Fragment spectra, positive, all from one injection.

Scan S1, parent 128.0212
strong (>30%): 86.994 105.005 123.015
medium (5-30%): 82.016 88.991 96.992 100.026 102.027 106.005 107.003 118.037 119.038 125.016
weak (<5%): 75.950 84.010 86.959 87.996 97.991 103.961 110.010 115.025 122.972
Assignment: Losses from the precursor: CO to 100.026, CH2O2 to 82.016. Observed at 0.2 min.

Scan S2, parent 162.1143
strong (>30%): 85.030 102.093 [C5H12NO+ (C2H4O2 lost)] 103.041 [C4H7O3+ (C3H9N lost)] 162.114 [precursor]
weak (<5%): 79.964 84.046 86.035 97.017 98.066 103.097 119.925 121.046
Assignment: Tentative composition C7H16NO3+. This scan alone may not settle the call. Estimated probability 0.88. Observed at 0.3 min.

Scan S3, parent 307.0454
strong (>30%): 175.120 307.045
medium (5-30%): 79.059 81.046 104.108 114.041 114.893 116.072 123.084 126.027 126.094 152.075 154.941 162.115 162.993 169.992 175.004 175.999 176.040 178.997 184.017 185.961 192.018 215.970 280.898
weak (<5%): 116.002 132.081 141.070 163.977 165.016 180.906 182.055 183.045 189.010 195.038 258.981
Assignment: Losses from the precursor: C5H8O4 to 175.004. Fragments with one fitting formula: 132.081 C9H10N+, 116.072 C5H10NO2+, 104.108 C5H14NO+, 81.046 C4H5N2+. Possible markers: 104.108 (choline). Observed at 0.4 min.

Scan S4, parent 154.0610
strong (>30%): 136.050 [C6H6N3O+ (H2O lost)]
medium (5-30%): 85.084 107.001 110.075 125.022 137.046 154.063
weak (<5%): 82.051 106.006 147.078
Assignment: Ion C6H8N3O2+, likely [M+H]+ of C6H7N3O2; structure open. This scan alone may not settle the call. Estimated probability 0.87. Observed at 0.4 min.

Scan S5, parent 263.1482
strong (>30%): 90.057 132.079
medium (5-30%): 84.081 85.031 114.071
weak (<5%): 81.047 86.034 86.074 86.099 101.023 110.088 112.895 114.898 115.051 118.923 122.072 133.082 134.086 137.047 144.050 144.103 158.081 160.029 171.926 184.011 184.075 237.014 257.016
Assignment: Tentative composition C8H19N6O4+. This ion alone may not settle the call. Much of the strong signal is not assigned to this ion. Observed at 0.4 min.

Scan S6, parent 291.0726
strong (>30%): 159.029
medium (5-30%): 81.044 [C4H5N2+] 82.054 84.082 [C5H10N+] 90.056 [C3H8NO2+] 103.041 110.074 114.072 123.059 124.040 [C6H6NO2+] 136.050 [C6H6N3O+] 154.065 162.993 170.037 171.047 174.988 177.053 [C8H10NaO3+] 184.005 185.013 192.022 200.019 202.030 275.007 291.069 [precursor]
weak (<5%): 97.030 126.021 132.970 158.126 163.040 174.033 186.012 199.060 220.087 229.142 252.028 276.102
Assignment: [M+Na]+ of C10H12N4O5; best candidate, uncertain: Inosine, O=c1nc[nH]c2c1ncn2C1OC(CO)C(O)C1O. Class: Purine nucleosides. This scan alone may not settle the call. Estimated probability 0.67. Observed at 0.4 min.
Ranked candidates for C10H12N4O5 [M+Na]+: Inosine, O=c1nc[nH]c2c1ncn2C1OC(CO)C(O)C1O: 0.67; Allopurinol riboside, OCC1OC(n2ncc3c(O)ncnc32)C(O)C1O: 0.03; something else: 0.30

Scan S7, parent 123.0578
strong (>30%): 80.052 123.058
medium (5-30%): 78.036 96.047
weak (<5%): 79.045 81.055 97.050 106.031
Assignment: Losses from the precursor: HCN to 96.047, HNCO to 80.052, CH3NO to 78.036. Observed at 0.4 min.

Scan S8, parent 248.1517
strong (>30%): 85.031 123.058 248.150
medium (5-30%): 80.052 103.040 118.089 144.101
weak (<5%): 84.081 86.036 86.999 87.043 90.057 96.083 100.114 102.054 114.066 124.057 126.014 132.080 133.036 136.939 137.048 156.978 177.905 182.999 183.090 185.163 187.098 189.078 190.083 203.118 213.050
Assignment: Tentative composition C11H22NO5+. This scan alone may not settle the call. Much of the strong signal is not assigned to this ion. Observed at 0.4 min.

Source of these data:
Source: Mus musculus
Instrument: maXis
Preparation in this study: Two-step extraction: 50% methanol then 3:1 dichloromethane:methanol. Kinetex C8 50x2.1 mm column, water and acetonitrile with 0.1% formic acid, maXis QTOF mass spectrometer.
Health: uninfected control
Material: heart tissue
Project: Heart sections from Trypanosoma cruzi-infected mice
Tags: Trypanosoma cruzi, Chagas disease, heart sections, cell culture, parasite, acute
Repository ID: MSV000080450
